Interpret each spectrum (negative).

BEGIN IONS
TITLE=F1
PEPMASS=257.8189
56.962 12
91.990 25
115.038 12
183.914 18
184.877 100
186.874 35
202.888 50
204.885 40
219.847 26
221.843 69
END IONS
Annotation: Likely inorganic or metal-containing ion. Confidence 0.80. RT 1603 s. Energy setting: 53.

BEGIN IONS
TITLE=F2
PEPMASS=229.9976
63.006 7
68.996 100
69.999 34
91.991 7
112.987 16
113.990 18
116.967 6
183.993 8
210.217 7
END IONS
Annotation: The ion is C4H3F6O4-. The selected precursor is its M+1 isotope peak. Confidence 0.90. RT 1603 s. Energy setting: 53.

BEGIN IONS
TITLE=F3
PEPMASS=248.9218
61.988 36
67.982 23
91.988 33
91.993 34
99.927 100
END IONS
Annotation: Likely inorganic or metal-containing ion. A better scan would help confirm this. Confidence 0.78. RT 1607 s. Energy setting: 53.

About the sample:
Mass spectrometer: Thermo Q Exactive Orbitrap
This injection: run type: pooled QC; treatment group: Quality Control; material: Duodenum; chromatography: HILIC; Merck SeQuant ZIC-HILIC (150 x 2.1 mm, 5 µm)
Study: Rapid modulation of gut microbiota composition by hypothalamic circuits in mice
